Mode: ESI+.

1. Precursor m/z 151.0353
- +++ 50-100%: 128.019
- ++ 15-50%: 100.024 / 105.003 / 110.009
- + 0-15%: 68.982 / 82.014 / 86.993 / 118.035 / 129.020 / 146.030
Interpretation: Probably not a sample metabolite as such: magnesium adduct ion, MgC5H7N2O2+. Eluted at 3.2 min.

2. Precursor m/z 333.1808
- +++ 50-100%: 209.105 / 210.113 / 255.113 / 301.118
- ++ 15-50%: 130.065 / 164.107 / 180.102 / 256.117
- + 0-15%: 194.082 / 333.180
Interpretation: Small ions: 164.107 C10H14NO+, 130.065 C9H8N+. Often a marker: 130.065 (indole methylene); isomers are possible. Formula candidates: C18H25N2O4+ 0.40. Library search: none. Eluted at 3.2 min.

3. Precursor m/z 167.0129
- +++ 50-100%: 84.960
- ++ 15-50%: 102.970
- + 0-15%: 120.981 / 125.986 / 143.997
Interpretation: Reads as inorganic or metal-containing ion. Eluted at 3.3 min.

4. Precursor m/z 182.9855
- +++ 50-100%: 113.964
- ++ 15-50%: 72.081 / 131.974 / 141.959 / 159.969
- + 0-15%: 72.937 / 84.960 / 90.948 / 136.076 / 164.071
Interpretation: Probably not a sample metabolite as such: iron adduct ion, FeC5H7N2O2+. Eluted at 3.3 min.

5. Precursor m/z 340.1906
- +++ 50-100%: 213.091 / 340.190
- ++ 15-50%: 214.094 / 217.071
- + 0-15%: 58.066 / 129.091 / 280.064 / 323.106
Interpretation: Tentative composition C21H26NO3+. Eluted at 3.3 min.
Fragment ions: 129.091: C7H13O2+ | 213.091: C14H13O2+ | 340.190: C21H26NO3+ precursor

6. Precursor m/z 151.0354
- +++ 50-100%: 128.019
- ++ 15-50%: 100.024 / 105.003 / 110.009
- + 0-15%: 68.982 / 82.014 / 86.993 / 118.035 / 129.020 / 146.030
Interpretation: Probably not a sample metabolite as such: magnesium adduct ion, MgC5H7N2O2+. Eluted at 3.4 min.

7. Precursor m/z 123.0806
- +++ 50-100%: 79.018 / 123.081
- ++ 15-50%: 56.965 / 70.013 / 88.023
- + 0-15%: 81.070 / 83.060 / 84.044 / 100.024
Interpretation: Likely formula C8H10O ([M+H]+, ion C8H11O+). Eluted at 3.4 min.

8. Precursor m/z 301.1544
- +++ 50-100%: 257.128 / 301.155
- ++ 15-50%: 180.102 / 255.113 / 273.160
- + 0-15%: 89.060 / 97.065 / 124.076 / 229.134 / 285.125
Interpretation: Tentative composition C17H21N2O3+. Eluted at 3.4 min.
Fragment ions: 97.065: C6H9O+ | 124.076: C7H10NO+ | 180.102: C10H14NO2+ | 229.134: C14H17N2O+ | 255.113: C15H15N2O2+ | 257.128: C15H17N2O2+ | 273.160: C16H21N2O2+ | 301.155: C17H21N2O3+ precursor

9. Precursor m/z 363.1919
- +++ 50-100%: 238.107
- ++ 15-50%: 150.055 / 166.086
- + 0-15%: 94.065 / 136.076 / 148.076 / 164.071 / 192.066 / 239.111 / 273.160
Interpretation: Tentative composition C19H27N2O5+. Eluted at 3.4 min.
Fragment ions: 94.065: C6H8N+ | 136.076: C8H10NO+ | 148.076: C9H10NO+ | 150.055: C8H8NO2+ | 164.071: C9H10NO2+ | 166.086: C9H12NO2+ | 192.066: C10H10NO3+ | 238.107: C12H16NO4+ | 273.160: C16H21N2O2+

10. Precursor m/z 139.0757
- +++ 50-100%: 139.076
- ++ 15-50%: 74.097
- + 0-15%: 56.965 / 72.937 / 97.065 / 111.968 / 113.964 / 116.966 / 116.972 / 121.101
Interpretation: Losses from the precursor: C2H2O to 97.065. Small ions: 97.065 C6H9O+, 74.097 C4H12N+. No formula scored well. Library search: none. Eluted at 3.5 min.

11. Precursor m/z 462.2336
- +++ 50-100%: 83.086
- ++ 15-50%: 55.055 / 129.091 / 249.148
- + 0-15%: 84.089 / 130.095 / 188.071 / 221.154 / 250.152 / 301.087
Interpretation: Likely formula C21H32O10 ([M+NH4]+, ion C21H36NO10+). Eluted at 3.5 min.
Fragment ions: 55.055: C4H7+ | 83.086: C6H11+ | 129.091: C7H13O2+ | 188.071: C11H10NO2+ | 221.154: C14H21O2+ | 249.148: C15H21O3+

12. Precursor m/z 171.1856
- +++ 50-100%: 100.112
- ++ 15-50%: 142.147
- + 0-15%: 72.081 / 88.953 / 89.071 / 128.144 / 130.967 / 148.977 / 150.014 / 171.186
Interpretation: Likely formula C10H22N2 ([M+H]+, ion C10H23N2+). Eluted at 3.6 min.
Fragment ions: 72.081: C4H10N+ | 100.112: C6H14N+ | 128.144: C8H18N+ | 171.186: C10H23N2+ precursor
Candidates for C10H22N2 [M+H]+, with the chance of each: N,N,N',N'-tetraethylethene-1,2-diamine, CCN(C=CN(CC)CC)CC 17% | not listed 83%

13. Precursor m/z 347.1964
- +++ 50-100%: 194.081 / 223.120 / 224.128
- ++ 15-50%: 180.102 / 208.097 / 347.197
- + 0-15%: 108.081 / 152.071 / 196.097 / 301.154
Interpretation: Losses from the precursor: C2H6O to 301.154. Formula candidates: C19H27N2O4+ 0.71. The first would be C19H26N2O4 as [M+H]+. Assuming C19H27N2O4+: assigned ions: 301.154 C17H21N2O3+, 224.128 C12H18NO3+, 208.097 C11H14NO3+, 196.097 C10H14NO3+, 194.081 C10H12NO3+, 180.102 C10H14NO2+, 152.071 C8H10NO2+, 108.081 C7H10N+. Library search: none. Eluted at 3.6 min.

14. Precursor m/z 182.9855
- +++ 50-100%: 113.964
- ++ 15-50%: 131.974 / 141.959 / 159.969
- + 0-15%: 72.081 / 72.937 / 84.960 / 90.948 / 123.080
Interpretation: Reads as inorganic or metal-containing ion. Eluted at 3.7 min.

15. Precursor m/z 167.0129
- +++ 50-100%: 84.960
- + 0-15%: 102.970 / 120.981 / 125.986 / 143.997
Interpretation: Reads as inorganic or metal-containing ion. Eluted at 3.7 min.

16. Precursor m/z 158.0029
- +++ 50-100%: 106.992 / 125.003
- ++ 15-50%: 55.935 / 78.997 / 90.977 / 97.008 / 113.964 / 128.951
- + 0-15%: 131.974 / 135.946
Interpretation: No formula scored well. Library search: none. Eluted at 3.7 min.

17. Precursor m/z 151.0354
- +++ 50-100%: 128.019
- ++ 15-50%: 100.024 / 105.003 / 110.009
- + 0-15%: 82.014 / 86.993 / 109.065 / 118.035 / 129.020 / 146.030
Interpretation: Probably not a sample metabolite as such: magnesium adduct ion, MgC5H7N2O2+. Eluted at 3.7 min.

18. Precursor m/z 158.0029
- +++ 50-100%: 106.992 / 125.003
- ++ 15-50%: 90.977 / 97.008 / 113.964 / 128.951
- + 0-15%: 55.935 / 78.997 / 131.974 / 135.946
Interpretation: No formula scored well. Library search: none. Eluted at 3.9 min.

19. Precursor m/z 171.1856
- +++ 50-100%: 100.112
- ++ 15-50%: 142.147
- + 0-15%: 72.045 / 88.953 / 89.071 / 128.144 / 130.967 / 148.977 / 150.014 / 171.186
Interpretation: Likely formula C10H22N2 ([M+H]+, ion C10H23N2+). Eluted at 3.9 min.
Fragment ions: 100.112: C6H14N+ | 128.144: C8H18N+ | 171.186: C10H23N2+ precursor
Candidates for C10H22N2 [M+H]+, with the chance of each: N,N,N',N'-tetraethylethene-1,2-diamine, CCN(C=CN(CC)CC)CC 17% | not listed 83%

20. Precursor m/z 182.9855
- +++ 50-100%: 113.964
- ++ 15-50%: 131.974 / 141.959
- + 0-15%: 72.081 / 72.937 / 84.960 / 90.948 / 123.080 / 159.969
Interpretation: Reads as inorganic or metal-containing ion. Eluted at 3.9 min.

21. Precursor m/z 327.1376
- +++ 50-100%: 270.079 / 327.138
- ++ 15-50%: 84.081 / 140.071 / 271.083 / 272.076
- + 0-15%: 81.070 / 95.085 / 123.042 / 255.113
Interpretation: [M+H]+ of C18H19ClN4; a weak lead is Clozapine, CN1CCN(C2=Nc3cc(Cl)ccc3Nc3ccccc32)CC1 or something close to it. Eluted at 4.0 min.
Fragment ions: 81.070: C6H9+ | 84.081: C5H10N+ | 95.085: C7H11+ | 270.079: C15H13ClN3+ | 327.138: C18H20ClN4+ precursor
Candidates for C18H19ClN4 [M+H]+, with the chance of each: Clozapine, CN1CCN(C2=Nc3cc(Cl)ccc3Nc3ccccc32)CC1 39% | not listed 61%

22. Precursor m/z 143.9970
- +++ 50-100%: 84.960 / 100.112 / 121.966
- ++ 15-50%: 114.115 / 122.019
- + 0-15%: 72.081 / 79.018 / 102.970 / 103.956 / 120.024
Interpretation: Small ions: 79.018 C5H3O+. No formula scored well. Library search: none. Eluted at 4.0 min.

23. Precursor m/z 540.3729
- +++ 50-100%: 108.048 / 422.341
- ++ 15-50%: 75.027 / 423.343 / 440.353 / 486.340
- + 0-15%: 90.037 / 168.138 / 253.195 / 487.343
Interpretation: Small ions: 168.138 C10H18NO+. Formula candidates: C30H54NO5S+ 0.18. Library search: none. Eluted at 4.1 min.

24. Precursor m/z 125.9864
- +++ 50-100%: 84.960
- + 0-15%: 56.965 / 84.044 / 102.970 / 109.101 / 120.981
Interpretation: Probably not a sample metabolite as such: calcium adduct ion, CaC3H4NO2+. Eluted at 4.1 min.

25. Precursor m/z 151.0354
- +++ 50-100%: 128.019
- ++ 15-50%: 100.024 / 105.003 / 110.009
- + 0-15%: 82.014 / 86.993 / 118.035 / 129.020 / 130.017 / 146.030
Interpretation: Probably not a sample metabolite as such: magnesium adduct ion, MgC5H7N2O2+. Eluted at 4.1 min.

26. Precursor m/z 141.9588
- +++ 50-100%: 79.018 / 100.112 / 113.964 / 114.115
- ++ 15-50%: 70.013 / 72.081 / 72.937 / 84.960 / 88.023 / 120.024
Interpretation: Probably not a sample metabolite as such: iron adduct ion, FeC3H4NO2+. This scan alone may not settle the call. Eluted at 4.1 min.

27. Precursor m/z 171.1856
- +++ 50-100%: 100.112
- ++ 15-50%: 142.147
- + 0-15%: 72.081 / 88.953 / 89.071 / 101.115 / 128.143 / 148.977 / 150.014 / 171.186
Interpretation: Likely formula C10H22N2 ([M+H]+, ion C10H23N2+). Eluted at 4.1 min.
Fragment ions: 72.081: C4H10N+ | 100.112: C6H14N+ | 128.143: C8H18N+ | 171.186: C10H23N2+ precursor
Candidates for C10H22N2 [M+H]+, with the chance of each: N,N,N',N'-tetraethylethene-1,2-diamine, CCN(C=CN(CC)CC)CC 17% | not listed 83%

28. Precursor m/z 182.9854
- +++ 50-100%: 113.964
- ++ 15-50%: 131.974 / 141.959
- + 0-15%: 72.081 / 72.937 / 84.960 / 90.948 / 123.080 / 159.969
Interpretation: Reads as inorganic or metal-containing ion. Eluted at 4.2 min.

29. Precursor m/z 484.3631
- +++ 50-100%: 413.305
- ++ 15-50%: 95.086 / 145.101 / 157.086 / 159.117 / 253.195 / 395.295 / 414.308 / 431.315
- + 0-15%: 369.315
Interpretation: [M+NH4]+ of C27H46O6; probably CC(CCCC(CO)C(=O)O)C1CCC2C3C(O)CC4CC(O)CCC4(C)C3CC(O)C12C or a near isomer. Class: Steroids and steroid derivatives. Eluted at 4.3 min.
Fragment ions: 95.086: C7H11+ | 145.101: C11H13+ | 157.086: C8H13O3+ | 159.117: C12H15+ | 253.195: C19H25+ | 369.315: C26H41O+ | 395.295: C27H39O2+ | 413.305: C27H41O3+ | 431.315: C27H43O4+
Candidates for C27H46O6 [M+NH4]+, with the chance of each: CC(CCC(O)C(C)C(=O)O)C1CCC2C3C(O)CC4CC(O)CCC4(C)C3CC(O)C12C 9% | CC(CCCC(CO)C(=O)O)C1CCC2C3C(O)CC4CC(O)CCC4(C)C3CC(O)C12C 8% | CC(CCCC(C)C1CCC2C3C(O)CC4CC(O)CC(O)C4(C)C3CC(O)C12C)C(=O)O 3% | not listed 80%

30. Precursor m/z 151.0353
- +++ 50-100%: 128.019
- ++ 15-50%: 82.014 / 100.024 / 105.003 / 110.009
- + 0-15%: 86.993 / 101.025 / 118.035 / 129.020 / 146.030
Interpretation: Probably not a sample metabolite as such: magnesium adduct ion, MgC5H7N2O2+. Eluted at 4.3 min.

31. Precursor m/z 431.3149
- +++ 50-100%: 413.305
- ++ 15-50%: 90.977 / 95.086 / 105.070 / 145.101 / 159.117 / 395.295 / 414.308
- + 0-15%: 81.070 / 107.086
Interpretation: Likely formula C27H46O6 ([M+H-2H2O]+, ion C27H43O4+). Class: Steroids and steroid derivatives. Eluted at 4.3 min.
Fragment ions: 81.070: C6H9+ | 95.086: C7H11+ | 105.070: C8H9+ | 107.086: C8H11+ | 145.101: C11H13+ | 159.117: C12H15+ | 395.295: C27H39O2+ | 413.305: C27H41O3+
Candidates, with the chance of each: CC(CCCC(C)(O)C(=O)O)C1CCC2C3C(O)CC4CC(O)CCC4(C)C3CC(O)C12C as [M+H-2H2O]+ 12% | CC(=CCCC(C)C1CCC2C3C(O)CC4CC(O)CCC4(C)C3CC(O)C12C)C(=O)O as [M+H-H2O]+ 4% | CC(CCC(O)C(C)C(=O)O)C1CCC2C3C(O)CC4CC(O)CCC4(C)C3CC(O)C12C as [M+H-2H2O]+ 3% | not listed 81%

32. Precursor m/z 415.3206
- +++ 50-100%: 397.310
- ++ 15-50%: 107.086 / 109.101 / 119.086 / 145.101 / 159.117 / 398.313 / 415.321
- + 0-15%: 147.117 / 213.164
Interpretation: [M+H-2H2O]+ of C27H46O5; probably trihydroxycholestanoic acid, CC(CCCC(C)C1CCC2C3C(O)CC4CC(O)CCC4(C)C3CC(O)C12C)C(=O)O or a near isomer. Class: Steroids and steroid derivatives. Eluted at 4.4 min.
Fragment ions: 107.086: C8H11+ | 109.101: C8H13+ | 119.086: C9H11+ | 145.101: C11H13+ | 147.117: C11H15+ | 159.117: C12H15+ | 213.164: C16H21+ | 397.310: C27H41O2+ | 415.321: C27H43O3+ precursor
Candidates for C27H46O5 [M+H-2H2O]+, with the chance of each: trihydroxycholestanoic acid, CC(CCCC(C)C1CCC2C3C(O)CC4CC(O)CCC4(C)C3CC(O)C12C)C(=O)O 10% | CC(CCCC(C)C1CC(O)C2C3C(O)CC4CC(O)CCC4(C)C3CCC12C)C(=O)O 6% | CCC1C(O)C2C(CC(O)C3(C)C(C(C)CC(C)C(=O)O)CCC23)C2(C)CCC(O)CC12 4% | not listed 80%

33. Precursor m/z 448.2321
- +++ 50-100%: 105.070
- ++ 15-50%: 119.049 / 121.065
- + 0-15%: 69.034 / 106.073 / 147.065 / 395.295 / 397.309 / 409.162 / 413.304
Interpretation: Small ions: 147.065 C6H11O4+, 121.065 C8H9O+, 105.070 C8H9+, 69.034 C4H5O+. Formula candidates: C24H34NO7+ 0.27. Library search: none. Eluted at 4.4 min.

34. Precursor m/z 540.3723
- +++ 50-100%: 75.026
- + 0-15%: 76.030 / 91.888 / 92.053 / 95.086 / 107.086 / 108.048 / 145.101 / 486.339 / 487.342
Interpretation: Tentative composition C30H54NO5S+. Class: Steroids and steroid derivatives. Eluted at 4.5 min.
Fragment ions: 75.026: C3H7S+ | 92.053: C3H10NS+ | 95.086: C7H11+ | 107.086: C8H11+ | 108.048: C3H10NOS+ | 145.101: C11H13+ | 486.339: C30H48NO2S+

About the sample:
Sample origin: Homo sapiens
Mass spectrometer: Q Exactive
Run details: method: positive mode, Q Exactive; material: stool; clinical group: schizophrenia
Title: Schizophrenia and aging study
Accession: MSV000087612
